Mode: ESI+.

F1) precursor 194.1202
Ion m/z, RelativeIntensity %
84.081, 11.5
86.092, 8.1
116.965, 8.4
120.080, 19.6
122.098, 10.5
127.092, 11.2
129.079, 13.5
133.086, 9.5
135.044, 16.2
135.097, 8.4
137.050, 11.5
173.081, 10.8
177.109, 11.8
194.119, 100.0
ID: Tentative composition C11H16NO2+. A better scan would help confirm this. Elutes at 1.8 min.

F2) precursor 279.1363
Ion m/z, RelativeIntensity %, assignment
114.057, 16.5, C5H8NO2+
116.072, 64.2, C5H10NO2+
119.049, 26.3, C8H7O+
136.077, 100.0, C8H10NO+
189.080, 23.0, 
197.119, 20.2, C11H17O3+ (loss of C3H2N2O)
214.151, 18.1, 
247.796, 17.7, 
260.146, 44.8, 
261.068, 21.4, 
261.102, 17.7, 
271.112, 17.7, 
271.158, 19.3, 
279.138, 90.5, C14H19N2O4+ (precursor)
ID: Ion C14H19N2O4+, likely [M+H]+ of C14H18N2O4; structure open. A better scan would help confirm this. Confidence 0.91. Elutes at 1.8 min.
Chance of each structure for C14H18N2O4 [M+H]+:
0.13 tyrosyl-proline, NC(Cc1ccc(O)cc1)C(=O)N1CCCC1C(=O)O
0.03 C=CCC(NC(=O)C(N)Cc1ccc(O)cc1)C(=O)O
0.84 something else

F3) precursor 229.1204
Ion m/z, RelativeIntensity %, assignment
81.071, 8.7, C6H9+
84.079, 12.2, 
86.097, 18.8, C5H12N+
114.058, 14.0, 
116.069, 31.6, 
133.033, 30.1, 
150.996, 7.6, 
152.071, 9.9, C8H10NO2+ (loss of C2H7NO2)
169.096, 8.9, 
184.102, 26.8, 
185.105, 9.4, 
201.050, 7.8, 
212.094, 100.0, C10H14NO4+ (loss of NH3)
229.119, 53.4, C10H17N2O4+ (precursor)
ID: Ion C10H17N2O4+, likely [M+H]+ of C10H16N2O4; structure open. Class: Carboxylic acids and derivatives. A better scan would help confirm this. Confidence 0.91. Elutes at 1.7 min.
Chance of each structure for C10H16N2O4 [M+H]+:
0.20 NC(=O)CCCC(=O)N1CCCC1C(=O)O (in silico)
0.04 CC(CC(N)=O)C(=O)N1CCCC1C(=O)O
0.76 something else

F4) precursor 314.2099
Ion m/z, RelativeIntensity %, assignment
86.098, 5.5, C5H12N+
116.072, 32.2, C5H10NO2+
153.136, 6.4, 
182.121, 4.8, C10H16NO2+
199.147, 72.7, C10H19N2O2+
200.149, 11.1, 
215.144, 24.7, 
216.136, 7.1, C9H18N3O3+ (loss of C6H10O)
245.038, 5.1, 
297.180, 5.8, C15H25N2O4+ (loss of NH3)
298.182, 5.6, 
312.196, 9.0, 
312.298, 6.4, 
314.208, 100.0, C15H28N3O4+ (precursor)
ID: Ion C15H28N3O4+, likely [M+H]+ of C15H27N3O4; structure open. Class: Carboxylic acids and derivatives. Confidence 0.90. Elutes at 2.1 min.

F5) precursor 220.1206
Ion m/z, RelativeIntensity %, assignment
90.055, 18.4, C3H8NO2+
95.049, 1.4, C6H7O+
98.025, 1.6, C4H4NO2+
103.078, 1.5, C5H11O2+
116.038, 2.7, 
124.077, 2.6, C7H10NO+ (loss of C2H8O4)
142.091, 3.6, 
149.014, 1.5, 
160.102, 1.5, 
174.113, 1.8, C8H16NO3+ (loss of CH2O2)
184.098, 4.9, C9H14NO3+ (loss of 2 H2O)
202.110, 12.2, C9H16NO4+ (loss of H2O)
203.115, 2.0, 
220.120, 100.0, C9H18NO5+ (precursor)
ID: Tentatively pantothenic acid, CC(C)(CO)C(O)C(=O)NCCC(=O)O or a related isomer (C9H17NO5, [M+H]+). Confidence 0.54. Elutes at 1.7 min.
Chance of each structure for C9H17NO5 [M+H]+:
0.26 pantothenic acid, CC(C)(CO)C(O)C(=O)NCCC(=O)O
0.74 something else

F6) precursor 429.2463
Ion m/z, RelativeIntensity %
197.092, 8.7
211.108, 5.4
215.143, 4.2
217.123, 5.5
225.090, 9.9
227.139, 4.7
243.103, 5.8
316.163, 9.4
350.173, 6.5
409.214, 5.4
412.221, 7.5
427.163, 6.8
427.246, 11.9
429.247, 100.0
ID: Losses from the precursor: NH3 to 412.221. No formula scored well. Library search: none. Elutes at 2.0 min.

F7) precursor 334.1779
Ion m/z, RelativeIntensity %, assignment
86.097, 31.4, C5H12N+
130.068, 13.2, 
148.072, 12.8, C4H10N3O3+
157.076, 14.9, C10H9N2+
158.061, 21.0, C10H8NO+
175.089, 39.2, C10H11N2O+
203.083, 9.7, C11H11N2O2+
203.099, 11.8, 
204.092, 8.4, 
221.095, 100.0, 
222.095, 8.7, C15H12NO+
324.168, 12.9, 
332.226, 10.1, 
334.180, 51.1, C17H24N3O4+ (precursor)
ID: Ion C17H24N3O4+, likely [M+H]+ of C17H23N3O4; structure open. A better scan would help confirm this. Confidence 0.76. Elutes at 2.0 min.

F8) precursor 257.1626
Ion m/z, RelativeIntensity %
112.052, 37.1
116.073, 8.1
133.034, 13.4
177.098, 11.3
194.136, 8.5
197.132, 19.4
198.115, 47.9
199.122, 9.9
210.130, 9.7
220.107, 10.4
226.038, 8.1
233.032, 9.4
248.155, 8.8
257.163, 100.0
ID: Tentative composition C11H21N4O3+. A better scan would help confirm this. Elutes at 1.8 min.

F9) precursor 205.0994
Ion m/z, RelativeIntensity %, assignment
118.066, 5.0, C8H8N+ from *c1c[nH]c2ccccc12
143.076, 3.2, 
144.082, 4.0, 
146.061, 23.7, C9H8NO+ (loss of C2H5NO)
159.093, 6.3, C10H11N2+ tryptophan immonium
188.073, 100.0, C11H10NO2+ (loss of NH3)
189.076, 10.8, 
205.099, 31.0, C11H13N2O2+ (precursor)
ID: [M+H]+ of C11H12N2O2, probably Tryptophan, NC(Cc1c[nH]c2ccccc12)C(=O)O. Confidence 0.84. Elutes at 1.8 min.
Chance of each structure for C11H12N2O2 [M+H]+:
0.84 Tryptophan, NC(Cc1c[nH]c2ccccc12)C(=O)O
0.16 something else

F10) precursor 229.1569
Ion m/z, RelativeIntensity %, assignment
86.097, 32.3, C5H12N+
116.072, 79.8, C5H10NO2+
117.070, 6.4, C9H9+
132.083, 4.6, C9H10N+ (loss of C2H11NO3)
132.101, 8.2, 
133.034, 9.9, 
168.069, 4.3, 
175.123, 4.9, C11H15N2+ (loss of 3 H2O)
180.088, 6.9, 
181.101, 4.5, 
188.084, 5.8, 
189.111, 4.2, 
220.133, 4.6, 
229.156, 100.0, C11H21N2O3+ (precursor)
ID: Ion C11H21N2O3+, likely [M+H]+ of C11H20N2O3; structure open. Class: Carboxylic acids and derivatives. Confidence 0.81. Elutes at 1.8 min.
Chance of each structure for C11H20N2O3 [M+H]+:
0.22 H-Ile-Pro-OH, CCC(C)C(N)C(=O)N1CCCC1C(=O)O
0.04 Leucylproline, CC(C)CC(N)C(=O)N1CCCC1C(=O)O
0.74 something else

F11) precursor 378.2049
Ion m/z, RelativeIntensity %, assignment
116.070, 46.3, C5H10NO2+
136.077, 100.0, C8H10NO+
147.046, 14.6, C9H7O2+
150.095, 9.7, 
158.098, 10.4, C11H12N+
209.099, 15.5, 
263.141, 53.2, C14H19N2O3+
264.142, 15.5, 
279.135, 75.0, C14H19N2O4+ (loss of C5H9NO)
312.119, 15.5, 
335.174, 11.8, 
342.211, 16.7, 
376.197, 28.0, 
378.204, 87.9, C19H28N3O5+ (precursor)
ID: Ion C19H28N3O5+, likely [M+H]+ of C19H27N3O5; structure open. A better scan would help confirm this. Confidence 0.75. Elutes at 2.0 min.
Chance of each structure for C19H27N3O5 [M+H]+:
0.24 Val-Tyr-Pro, CC(C)C(N)C(=O)NC(Cc1ccc(O)cc1)C(=O)N1CCCC1C(=O)O
0.16 Tyr-Val-Pro, CC(C)C(NC(=O)C(N)Cc1ccc(O)cc1)C(=O)N1CCCC1C(=O)O
0.60 something else

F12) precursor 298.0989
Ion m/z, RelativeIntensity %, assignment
116.073, 8.8, C5H10NO2+
136.063, 100.0, C5H6N5+
141.105, 7.5, C7H13N2O+
163.043, 21.3, C6H11O3S+
166.040, 9.5, 
173.045, 8.4, 
175.149, 8.4, 
208.062, 40.7, C11H6N5+ (loss of H10O3S)
229.157, 9.5, 
251.139, 11.1, 
260.077, 7.7, 
262.746, 8.1, 
278.164, 7.9, 
296.132, 13.1, 
ID: Tentatively 5'-methylthioadenosine, CSCC1OC(n2cnc3c(N)ncnc32)C(O)C1O (C11H15N5O3S, [M+H]+). Confidence 0.58. Elutes at 2.0 min.
Chance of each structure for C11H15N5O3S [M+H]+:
0.58 5'-methylthioadenosine, CSCC1OC(n2cnc3c(N)ncnc32)C(O)C1O
0.42 something else

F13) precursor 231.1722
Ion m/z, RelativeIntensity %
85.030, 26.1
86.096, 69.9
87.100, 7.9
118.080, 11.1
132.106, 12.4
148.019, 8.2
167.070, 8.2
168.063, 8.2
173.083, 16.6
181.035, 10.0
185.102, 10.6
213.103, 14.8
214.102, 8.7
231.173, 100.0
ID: The ion is C11H23N2O3+. A better scan would help confirm this. Elutes at 1.8 min.

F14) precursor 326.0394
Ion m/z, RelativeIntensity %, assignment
188.020, 5.2, 
213.126, 5.3, 
232.029, 4.0, C9H6N5OS+ (loss of C2H6O2S)
233.039, 11.3, 
246.047, 10.9, 
252.008, 3.2, 
260.026, 5.3, 
261.036, 7.9, 
264.002, 5.7, C9H6N5OS2+ from *c1sc2nc3nc(N)[nH]c(=O)c3nc2c1SC
279.997, 14.8, C9H6N5O2S2+ (loss of C2H6O)
295.017, 7.8, 
308.030, 18.3, C11H10N5O2S2+ (loss of H2O)
324.172, 11.0, 
326.040, 100.0, C11H12N5O3S2+ (precursor)
ID: [M+H]+ of C11H11N5O3S2, probably Urothion, CSc1c(C(O)CO)sc2nc3nc(N)[nH]c(=O)c3nc12. Confidence 0.74. Elutes at 2.0 min.
Chance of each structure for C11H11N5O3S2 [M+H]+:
0.74 Urothion, CSc1c(C(O)CO)sc2nc3nc(N)[nH]c(=O)c3nc12
0.26 something else

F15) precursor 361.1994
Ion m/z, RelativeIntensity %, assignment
86.097, 24.3, C5H12N+
116.072, 56.7, C5H10NO2+
168.140, 27.4, C10H18NO+
200.132, 100.0, 
214.151, 21.6, 
233.096, 21.2, 
280.164, 22.0, 
307.168, 39.0, C16H23N2O4+ (loss of 3 H2O)
325.181, 42.1, C16H25N2O5+ (loss of 2 H2O)
343.197, 29.7, 
351.676, 20.8, 
359.204, 31.7, 
359.234, 29.7, 
361.201, 96.9, C16H29N2O7+ (precursor)
ID: Tentative composition C16H29N2O7+. A better scan would help confirm this. Confidence 0.73. Elutes at 2.0 min.

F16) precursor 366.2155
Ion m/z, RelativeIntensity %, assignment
110.071, 58.5, C5H8N3+
136.075, 9.5, 
175.101, 11.1, 
203.085, 10.3, 
214.146, 10.7, C11H20NO3+
229.159, 67.1, 
235.122, 41.6, 
310.192, 20.8, C14H24N5O3+ (loss of C3H4O)
330.194, 11.3, C17H24N5O2+ (loss of 2 H2O)
339.221, 9.5, 
348.210, 10.1, 
364.154, 12.1, 
364.215, 23.0, 
366.219, 100.0, C17H28N5O4+ (precursor)
ID: Tentative composition C17H28N5O4+. Confidence 0.58. Elutes at 2.1 min.
Chance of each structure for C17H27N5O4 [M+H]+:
0.31 CC(C)CC(NC(=O)C1CCCN1C(=O)C(N)Cc1cnc[nH]1)C(=O)O
0.08 CCC(C)C(NC(=O)C1CCCN1C(=O)C(N)Cc1cnc[nH]1)C(=O)O
0.61 something else

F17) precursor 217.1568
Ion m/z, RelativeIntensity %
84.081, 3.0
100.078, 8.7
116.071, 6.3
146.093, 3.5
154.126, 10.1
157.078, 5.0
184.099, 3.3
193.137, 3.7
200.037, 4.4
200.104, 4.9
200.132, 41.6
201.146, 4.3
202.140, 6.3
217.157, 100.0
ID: The ion is C10H21N2O3+. A better scan would help confirm this. Elutes at 1.6 min.

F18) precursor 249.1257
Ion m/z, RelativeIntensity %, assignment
86.101, 7.1, 
130.066, 9.4, C9H8N+
144.083, 18.9, C10H10N+
158.100, 16.1, 
168.084, 13.4, 
172.078, 17.7, C11H10NO+ (loss of C2H7NO2)
185.072, 17.6, C11H9N2O+ (loss of C2H8O2)
196.078, 11.9, C13H10NO+ (loss of 2 H2O + NH3)
214.085, 10.2, 
231.078, 13.7, 
231.115, 23.7, C13H15N2O2+ (loss of H2O)
232.100, 100.0, C13H14NO3+ (loss of NH3)
233.105, 10.5, 
249.126, 73.4, C13H17N2O3+ (precursor)
ID: Tentative composition C13H17N2O3+. A better scan would help confirm this. Confidence 0.68. Elutes at 2.0 min.

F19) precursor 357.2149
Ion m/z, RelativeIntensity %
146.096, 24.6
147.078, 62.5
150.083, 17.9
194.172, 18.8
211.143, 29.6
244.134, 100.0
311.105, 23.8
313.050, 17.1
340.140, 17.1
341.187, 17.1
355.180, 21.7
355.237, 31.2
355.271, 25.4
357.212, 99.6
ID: The ion is C16H29N4O5+. A better scan would help confirm this. Elutes at 1.9 min.

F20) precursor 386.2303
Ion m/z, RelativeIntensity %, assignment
129.105, 4.7, 
136.077, 14.0, C8H10NO+
170.083, 7.8, C8H12NO3+
197.135, 4.9, C15H17+
213.088, 4.5, C9H13N2O4+
217.125, 6.2, 
242.808, 5.1, 
270.149, 5.6, 
280.068, 4.9, 
305.158, 4.8, 
330.122, 5.5, 
340.227, 9.0, C17H30N3O4+ (loss of CH2O2)
384.214, 7.8, 
386.230, 100.0, C18H32N3O6+ (precursor)
ID: Tentative composition C18H32N3O6+. A better scan would help confirm this. Confidence 0.81. Elutes at 2.1 min.

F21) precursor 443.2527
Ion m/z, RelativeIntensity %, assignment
116.071, 9.4, C5H10NO2+
166.088, 8.3, C9H12NO2+
182.117, 8.3, 
199.146, 12.2, C10H19N2O2+
212.104, 9.3, C9H14N3O3+
213.126, 14.3, C10H17N2O3+
215.135, 8.0, 
227.104, 15.1, C10H15N2O4+
245.124, 10.1, C9H17N4O4+
328.184, 15.1, 
339.217, 10.9, 
440.251, 18.6, 
441.253, 18.9, 
443.248, 100.0, C20H35N4O7+ (precursor)
ID: Ion C20H35N4O7+, likely [M+H]+ of C20H34N4O7; structure open. A better scan would help confirm this. Confidence 0.72. Elutes at 2.1 min.

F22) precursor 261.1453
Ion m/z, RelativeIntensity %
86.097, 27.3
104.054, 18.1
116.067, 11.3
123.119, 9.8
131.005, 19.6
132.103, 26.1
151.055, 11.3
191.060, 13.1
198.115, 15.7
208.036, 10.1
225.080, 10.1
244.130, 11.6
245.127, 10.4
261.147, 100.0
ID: The ion is C11H21N2O5+. A better scan would help confirm this. Elutes at 1.9 min.

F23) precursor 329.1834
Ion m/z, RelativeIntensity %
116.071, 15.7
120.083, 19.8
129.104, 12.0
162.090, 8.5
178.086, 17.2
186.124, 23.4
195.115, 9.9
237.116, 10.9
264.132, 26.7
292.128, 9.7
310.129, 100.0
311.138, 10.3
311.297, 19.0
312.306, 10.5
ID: The ion is C14H25N4O5+. A better scan would help confirm this. Elutes at 1.7 min.

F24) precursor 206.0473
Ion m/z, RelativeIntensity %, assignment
116.073, 4.3, 
118.067, 8.0, C8H8N+ (loss of C2O4)
132.047, 2.8, C8H6NO+ (loss of C2H2O3)
143.071, 2.6, 
144.080, 2.4, 
146.062, 6.9, 
159.094, 3.4, 
160.043, 4.2, 
178.052, 41.7, C9H8NO3+ (loss of CO)
179.057, 2.8, 
188.037, 3.9, C10H6NO3+ (loss of H2O)
188.075, 28.4, 
189.076, 4.0, 
206.046, 100.0, C10H8NO4+ (precursor)
ID: [M+H]+ of C10H7NO4, probably xanthurenic acid, O=C(O)c1cc(O)c2cccc(O)c2n1. Class: Quinolines and derivatives. Confidence 0.71. Elutes at 1.9 min.
Chance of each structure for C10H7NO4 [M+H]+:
0.71 xanthurenic acid, O=C(O)c1cc(O)c2cccc(O)c2n1
0.29 something else

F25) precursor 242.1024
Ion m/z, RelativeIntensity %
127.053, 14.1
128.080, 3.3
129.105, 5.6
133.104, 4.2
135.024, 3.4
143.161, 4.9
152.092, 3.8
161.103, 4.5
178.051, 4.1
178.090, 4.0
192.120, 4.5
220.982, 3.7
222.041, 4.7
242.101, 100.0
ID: Tentative composition C11H16NO5+. A better scan would help confirm this. Elutes at 1.6 min.

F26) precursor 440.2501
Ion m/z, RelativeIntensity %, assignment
116.071, 16.4, C5H10NO2+
183.152, 18.1, C10H19N2O+
194.041, 13.4, C4H8N3O6+
200.143, 15.6, C14H18N+
211.139, 15.3, 
213.125, 71.3, C10H17N2O3+
227.106, 39.0, 
230.117, 22.6, 
293.162, 13.9, C14H21N4O3+
327.166, 18.9, C14H23N4O5+
345.172, 13.9, 
438.074, 14.2, 
438.218, 14.2, 
440.250, 100.0, C20H34N5O6+ (precursor)
ID: Ion C20H34N5O6+, likely [M+H]+ of C20H33N5O6; structure open. A better scan would help confirm this. Confidence 0.79. Elutes at 2.1 min.

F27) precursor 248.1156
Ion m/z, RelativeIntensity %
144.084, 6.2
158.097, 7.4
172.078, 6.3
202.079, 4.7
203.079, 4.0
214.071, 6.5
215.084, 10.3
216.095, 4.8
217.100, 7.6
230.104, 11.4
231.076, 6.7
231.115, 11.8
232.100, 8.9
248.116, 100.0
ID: Losses from the precursor: H2O to 230.104. No formula scored well. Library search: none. Elutes at 1.9 min.

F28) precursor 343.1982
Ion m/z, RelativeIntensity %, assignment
84.081, 35.0, C5H10N+
147.077, 26.8, C5H11N2O3+
151.090, 24.8, 
165.048, 24.8, 
185.153, 26.8, 
195.095, 24.8, C13H11N2+
197.130, 40.1, C10H17N2O2+
198.135, 25.5, 
213.092, 24.8, 
244.132, 100.0, C10H18N3O4+ (loss of C5H9NO)
252.138, 29.9, C12H18N3O3+ (loss of C3H9NO2)
325.159, 39.5, 
341.158, 32.5, 
343.197, 67.5, C15H27N4O5+ (precursor)
ID: Tentative composition C15H27N4O5+. A better scan would help confirm this. Confidence 0.80. Elutes at 1.7 min.
Chance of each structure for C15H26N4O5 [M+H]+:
0.11 Val-Gln-Pro, CC(C)C(N)C(=O)NC(CCC(N)=O)C(=O)N1CCCC1C(=O)O
0.09 Val-Pro-Gln, CC(C)C(N)C(=O)N1CCCC1C(=O)NC(CCC(N)=O)C(=O)O
0.80 something else

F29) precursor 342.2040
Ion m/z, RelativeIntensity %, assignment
112.053, 22.1, 
116.072, 30.4, C5H10NO2+
175.123, 23.7, C11H15N2+
190.064, 21.3, 
229.121, 40.3, C10H17N2O4+
230.076, 16.6, 
231.173, 22.1, C11H23N2O3+
262.156, 20.2, C14H20N3O2+ (loss of C2H8O3)
296.199, 29.6, C15H26N3O3+ (loss of CH2O2)
297.201, 21.7, 
305.099, 20.2, 
323.147, 20.6, 
340.191, 19.0, 
342.205, 100.0, C16H28N3O5+ (precursor)
ID: Tentative composition C16H28N3O5+. This ion alone may not settle the call. Confidence 0.52. Elutes at 1.9 min.

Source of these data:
Species: Mus musculus
Acquired on: maXis
Sample: extract: ethanol-water (9:1); strain: C57Bl/6; antibiotics: none; method: reverse phase C18, ESI positive, maXis Impact HD; health: NASH, HCC, CD8KO; treatment: high-fat diet; material: feces; genotype: Cd8a knockout; time: 11 months
Data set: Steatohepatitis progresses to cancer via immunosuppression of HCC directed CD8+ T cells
